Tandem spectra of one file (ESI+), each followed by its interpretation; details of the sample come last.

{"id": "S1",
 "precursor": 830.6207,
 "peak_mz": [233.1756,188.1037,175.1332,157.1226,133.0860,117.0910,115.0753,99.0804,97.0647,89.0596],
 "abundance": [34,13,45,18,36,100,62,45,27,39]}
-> Tentative composition C42H88NO14+. The call may need more than this one scan. Eluted at 11.1 min.
Candidates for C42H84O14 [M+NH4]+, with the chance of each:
- CCCCCCCCCCCCCCCCCC(=O)OCCOCCOCCOCCOCCOCCOCCOCCOCCOCCOCCOCCO: 0.32
- not listed: 0.68
Annotated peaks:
- m/z 233.1756 C12H25O4+
- m/z 175.1332 C9H19O3+
- m/z 157.1226 C9H17O2+
- m/z 117.0910 C6H13O2+
- m/z 115.0753 C6H11O2+
- m/z 99.0804 C6H11O+
- m/z 97.0647 C6H9O+
- m/z 89.0596 C4H9O2+

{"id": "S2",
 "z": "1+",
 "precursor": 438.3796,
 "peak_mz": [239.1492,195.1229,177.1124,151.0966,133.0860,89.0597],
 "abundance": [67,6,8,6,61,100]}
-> Ion C23H52NO6+, likely [M+NH4]+ of C23H48O6; structure open. Eluted at 11.1 min.
Candidates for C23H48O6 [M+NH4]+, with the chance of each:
- 2-[2-[2-[2-(2-tridecoxyethoxy)ethoxy]ethoxy]ethoxy]ethanol, CCCCCCCCCCCCCOCCOCCOCCOCCOCCO: 0.20
- CCCCCCCCCCCC(C)OCCOCCOCCOCCOCCO (in silico): 0.11
- not listed: 0.69
Annotated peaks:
- m/z 239.1492 C10H23O6+
- m/z 195.1229 C8H19O5+
- m/z 151.0966 C6H15O4+

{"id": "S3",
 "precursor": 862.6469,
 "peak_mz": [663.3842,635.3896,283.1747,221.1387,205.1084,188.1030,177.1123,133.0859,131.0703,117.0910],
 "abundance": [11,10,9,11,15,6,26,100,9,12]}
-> [M+NH4]+ of C43H88O15; a weak lead is CCCCCCCCCCCCCCCOCCOCCOCCOCCOCCOCCOCCOCCOCCOCCOCCOCCOCCOCCO or something close to it. Eluted at 11.2 min.
Candidates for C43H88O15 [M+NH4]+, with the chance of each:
- CCCCCCCCCCCCCCCOCCOCCOCCOCCOCCOCCOCCOCCOCCOCCOCCOCCOCCOCCO: 0.51
- not listed: 0.49
Annotated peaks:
- m/z 283.1747 C12H27O7+
- m/z 221.1387 C10H21O5+
- m/z 177.1123 C8H17O4+
- m/z 131.0703 C6H11O3+
- m/z 117.0910 C6H13O2+

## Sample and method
Organism: Escherichia coli
Instrument: Orbitrap ID-X
Preparation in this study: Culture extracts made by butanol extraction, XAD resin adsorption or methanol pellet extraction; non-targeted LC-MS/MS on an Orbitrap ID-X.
Method: Orbitrap ID-X LC-MS/MS
Extract: XAD resin
Study: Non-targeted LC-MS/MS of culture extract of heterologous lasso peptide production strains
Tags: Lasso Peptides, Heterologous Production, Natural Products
